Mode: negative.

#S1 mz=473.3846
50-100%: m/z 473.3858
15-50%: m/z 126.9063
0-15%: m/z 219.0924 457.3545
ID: Tentative composition C27H53O6-. This ion alone may not settle the call. Retention time: 10.2 min.

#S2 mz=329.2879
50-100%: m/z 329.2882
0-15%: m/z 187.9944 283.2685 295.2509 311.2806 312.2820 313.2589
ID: Tentative composition C20H41OS-. A better scan would help confirm this. Retention time: 10.2 min.

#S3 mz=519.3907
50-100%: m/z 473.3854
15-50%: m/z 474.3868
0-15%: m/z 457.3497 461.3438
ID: Composition C28H55O8-; not identified further. A better scan would help confirm this. Retention time: 10.2 min.
Peak assignments: 473.3854: C27H53O6- loss of CH2O2

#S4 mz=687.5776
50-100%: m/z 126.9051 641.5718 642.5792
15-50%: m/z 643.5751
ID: Tentative composition C40H79O8-. A better scan would help confirm this. Retention time: 10.2 min.
Peak assignments: 641.5718: C39H77O6- loss of CH2O2

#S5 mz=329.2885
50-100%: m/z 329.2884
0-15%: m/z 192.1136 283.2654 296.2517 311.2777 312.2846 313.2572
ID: Tentative composition C20H41OS-. A better scan would help confirm this. Retention time: 10.3 min.
Peak assignments: 311.2777: C20H39S- loss of H2O; 313.2572: C19H37OS- loss of CH4; 329.2884: C20H41OS- (precursor)

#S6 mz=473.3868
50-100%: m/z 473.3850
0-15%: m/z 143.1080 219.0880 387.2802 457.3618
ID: Tentative composition C27H53O6-. A better scan would help confirm this. Retention time: 10.3 min.
Peak assignments: 143.1080: C8H15O2-; 219.0880: C9H15O6-; 473.3850: C27H53O6- (precursor)

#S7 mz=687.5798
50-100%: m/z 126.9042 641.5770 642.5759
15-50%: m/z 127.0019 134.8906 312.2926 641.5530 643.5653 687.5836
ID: Tentative composition C40H79O8-. A better scan would help confirm this. Retention time: 10.3 min.

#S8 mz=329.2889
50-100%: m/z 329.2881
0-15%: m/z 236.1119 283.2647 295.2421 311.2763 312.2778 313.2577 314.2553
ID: Tentative composition C20H41OS-. A better scan would help confirm this. Retention time: 10.3 min.

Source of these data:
Organism: Asparagopsis taxiformis
Instrument: Bruker timsTOF
This injection: material: gametophyte thalli; time: Fall; sampling year: 2022; sample source: sample; month: 10
Study: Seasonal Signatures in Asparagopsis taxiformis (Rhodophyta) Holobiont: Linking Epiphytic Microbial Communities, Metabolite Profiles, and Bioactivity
